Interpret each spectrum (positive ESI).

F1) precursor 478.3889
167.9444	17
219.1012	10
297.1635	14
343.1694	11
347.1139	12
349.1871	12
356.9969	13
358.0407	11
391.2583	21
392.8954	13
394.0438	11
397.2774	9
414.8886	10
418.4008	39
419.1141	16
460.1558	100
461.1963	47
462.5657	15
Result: Tentative composition C29H52NO4+. Much of the strong signal is not assigned to this ion. RT 12.8 min.

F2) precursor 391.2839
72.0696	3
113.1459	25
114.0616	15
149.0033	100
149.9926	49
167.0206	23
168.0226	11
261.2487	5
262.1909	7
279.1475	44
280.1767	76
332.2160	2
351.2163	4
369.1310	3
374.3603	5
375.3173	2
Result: Tentative composition C24H39O4+. A better scan would help confirm this. Much of the strong signal is not assigned to this ion. RT 13.6 min.

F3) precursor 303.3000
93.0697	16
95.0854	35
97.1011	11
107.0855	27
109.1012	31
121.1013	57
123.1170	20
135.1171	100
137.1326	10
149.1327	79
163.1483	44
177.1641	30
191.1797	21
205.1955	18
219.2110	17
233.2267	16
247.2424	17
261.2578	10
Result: Candidate ion formulas, none certain: C17H39N2O2+, score 0.28. Low-mass fragments fit 97.1011 C7H13+, 95.0854 C7H11+, 93.0697 C7H9+. RT 14.0 min.

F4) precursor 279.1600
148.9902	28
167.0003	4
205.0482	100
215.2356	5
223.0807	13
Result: Composition C16H23O4+; not identified further. A better scan would help confirm this. Much of the strong signal is not assigned to this ion. RT 12.2 min.

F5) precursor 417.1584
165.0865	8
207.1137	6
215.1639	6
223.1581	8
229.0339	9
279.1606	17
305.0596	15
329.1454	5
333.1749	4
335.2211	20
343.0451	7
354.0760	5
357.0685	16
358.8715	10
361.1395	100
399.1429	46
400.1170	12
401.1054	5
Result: Tentative composition C19H31O6P2+. A better scan would help confirm this. Much of the strong signal is not assigned to this ion. RT 12.7 min.

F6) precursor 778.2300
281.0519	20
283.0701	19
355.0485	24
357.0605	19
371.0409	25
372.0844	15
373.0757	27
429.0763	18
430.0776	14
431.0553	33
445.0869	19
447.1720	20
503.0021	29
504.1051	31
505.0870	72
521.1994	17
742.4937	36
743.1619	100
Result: Reads as siloxane background ion. A better scan would help confirm this. RT 13.8 min.

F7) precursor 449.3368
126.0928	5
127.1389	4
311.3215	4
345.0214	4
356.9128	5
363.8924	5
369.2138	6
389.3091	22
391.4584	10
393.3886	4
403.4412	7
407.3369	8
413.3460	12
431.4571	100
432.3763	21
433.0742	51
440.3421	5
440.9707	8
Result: Composition C26H45N2O4+; not identified further. A better scan would help confirm this. Much of the strong signal is not assigned to this ion. RT 12.4 min.

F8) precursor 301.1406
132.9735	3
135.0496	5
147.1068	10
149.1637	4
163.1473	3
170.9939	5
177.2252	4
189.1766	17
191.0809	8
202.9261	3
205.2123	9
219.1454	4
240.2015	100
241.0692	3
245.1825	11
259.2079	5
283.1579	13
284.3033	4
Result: Composition C16H22NaO4+; not identified further. A better scan would help confirm this. Much of the strong signal is not assigned to this ion. RT 12.0 min.

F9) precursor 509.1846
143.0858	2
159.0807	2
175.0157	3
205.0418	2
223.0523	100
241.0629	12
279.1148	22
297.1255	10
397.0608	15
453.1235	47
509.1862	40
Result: Reads as metal adduct ion. RT 12.2 min.

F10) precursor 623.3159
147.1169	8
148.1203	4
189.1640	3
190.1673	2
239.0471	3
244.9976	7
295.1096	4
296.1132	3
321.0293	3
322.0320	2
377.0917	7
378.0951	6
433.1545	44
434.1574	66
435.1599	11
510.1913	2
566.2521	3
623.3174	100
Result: Tentative composition C33H51O7P2+. The selected precursor is its M+2 isotope peak. RT 12.1 min.

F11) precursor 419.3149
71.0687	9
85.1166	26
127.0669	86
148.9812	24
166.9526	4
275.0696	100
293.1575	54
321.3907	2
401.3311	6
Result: Tentative composition C26H43O4+. A better scan would help confirm this. Much of the strong signal is not assigned to this ion. RT 13.7 min.

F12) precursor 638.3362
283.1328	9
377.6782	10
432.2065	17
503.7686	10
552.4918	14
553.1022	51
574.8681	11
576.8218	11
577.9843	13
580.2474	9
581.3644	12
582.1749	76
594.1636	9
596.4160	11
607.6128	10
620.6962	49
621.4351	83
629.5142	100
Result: Tentative composition C33H54NO7P2+. This ion alone may not settle the call. Much of the strong signal is not assigned to this ion. RT 12.9 min.

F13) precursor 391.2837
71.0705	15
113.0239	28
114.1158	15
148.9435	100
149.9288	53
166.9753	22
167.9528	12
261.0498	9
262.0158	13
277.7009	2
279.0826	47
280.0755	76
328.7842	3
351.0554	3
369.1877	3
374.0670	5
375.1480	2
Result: Tentative composition C24H39O4+. A better scan would help confirm this. Much of the strong signal is not assigned to this ion. RT 13.2 min.

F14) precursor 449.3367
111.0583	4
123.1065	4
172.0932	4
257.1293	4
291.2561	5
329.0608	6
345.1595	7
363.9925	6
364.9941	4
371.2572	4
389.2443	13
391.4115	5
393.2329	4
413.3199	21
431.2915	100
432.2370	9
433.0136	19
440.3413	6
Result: Tentative composition C26H45N2O4+. A better scan would help confirm this. Much of the strong signal is not assigned to this ion. RT 13.2 min.

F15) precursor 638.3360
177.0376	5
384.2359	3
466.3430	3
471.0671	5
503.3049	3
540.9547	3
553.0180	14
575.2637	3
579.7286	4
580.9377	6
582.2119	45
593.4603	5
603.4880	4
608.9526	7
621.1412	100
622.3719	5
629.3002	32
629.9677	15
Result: Composition C33H54NO7P2+; not identified further. This ion alone may not settle the call. Much of the strong signal is not assigned to this ion. RT 12.4 min.

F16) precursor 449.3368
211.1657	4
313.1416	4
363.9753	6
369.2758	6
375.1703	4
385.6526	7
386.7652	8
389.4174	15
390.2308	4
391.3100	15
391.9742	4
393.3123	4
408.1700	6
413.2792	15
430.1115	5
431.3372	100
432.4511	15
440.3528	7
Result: Tentative composition C26H45N2O4+. A better scan would help confirm this. Much of the strong signal is not assigned to this ion. RT 12.7 min.

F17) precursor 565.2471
159.0806	9	C11H11O+
175.0153	4	C6H8O4P+
193.0415	8
205.0414	3
213.1642	8	C16H21+
215.1433	32	C15H19O+
223.0521	68	C11H12O3P+
241.0624	8	C11H14O4P+
243.1746	6	C17H23O+
271.2058	39	C19H27O+
279.1144	63	C15H20O3P+
297.1253	9	C15H22O4P+
335.1775	18	C19H28O3P+
377.0912	9	C15H23O7P2+ loss of C14H20
397.0603	10	C17H19O7P2+ loss of C12H24
453.1228	58	C21H27O7P2+ loss of C8H16
509.1856	100	C25H35O7P2+ loss of C4H8
565.2484	34	precursor
Result: Tentative composition C29H43O7P2+. RT 12.1 min.

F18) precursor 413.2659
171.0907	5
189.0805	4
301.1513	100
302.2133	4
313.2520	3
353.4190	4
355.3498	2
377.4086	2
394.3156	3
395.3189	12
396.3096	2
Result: Composition C24H38NaO4+; not identified further. This ion alone may not settle the call. Much of the strong signal is not assigned to this ion. RT 13.4 min.

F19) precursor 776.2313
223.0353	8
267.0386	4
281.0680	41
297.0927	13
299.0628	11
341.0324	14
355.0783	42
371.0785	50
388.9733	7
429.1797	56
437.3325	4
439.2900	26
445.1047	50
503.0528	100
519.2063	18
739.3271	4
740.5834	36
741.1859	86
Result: Reads as siloxane background ion. A better scan would help confirm this. RT 13.9 min.

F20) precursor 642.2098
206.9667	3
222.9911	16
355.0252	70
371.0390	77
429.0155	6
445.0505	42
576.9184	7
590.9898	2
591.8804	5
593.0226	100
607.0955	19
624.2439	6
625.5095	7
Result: Reads as siloxane background ion. A better scan would help confirm this. RT 13.0 min.

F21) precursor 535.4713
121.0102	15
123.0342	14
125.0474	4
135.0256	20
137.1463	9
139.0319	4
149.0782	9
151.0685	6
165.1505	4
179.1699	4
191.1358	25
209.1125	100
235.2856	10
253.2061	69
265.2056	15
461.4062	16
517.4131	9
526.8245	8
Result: Composition C34H63O4+; not identified further. A better scan would help confirm this. Much of the strong signal is not assigned to this ion. RT 13.6 min.

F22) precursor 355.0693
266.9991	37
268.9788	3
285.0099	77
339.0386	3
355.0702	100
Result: Reads as siloxane background ion. RT 12.0 min.

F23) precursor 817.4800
265.0574	3
283.0073	100
535.4478	33
547.2205	3
557.4578	33	C36H61O4+
575.4902	6	C33H67O7+
799.4956	4
800.5916	3
Result: Tentative composition C40H75NaO13P+. A better scan would help confirm this. RT 13.7 min.

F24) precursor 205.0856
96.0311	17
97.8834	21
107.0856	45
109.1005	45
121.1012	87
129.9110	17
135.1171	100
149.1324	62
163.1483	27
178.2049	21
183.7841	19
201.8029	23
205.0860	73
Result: Composition C12H13O3+; not identified further. A better scan would help confirm this. RT 14.0 min.

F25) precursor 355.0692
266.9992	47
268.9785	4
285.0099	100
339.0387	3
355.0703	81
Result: Reads as siloxane background ion. RT 13.8 min.

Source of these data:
Organism: Homo sapiens
Instrument: LTQ Velos ETD
Clinical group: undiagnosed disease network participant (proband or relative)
Material: blood plasma
Method: LC-MS/MS lipidomics, positive mode
Data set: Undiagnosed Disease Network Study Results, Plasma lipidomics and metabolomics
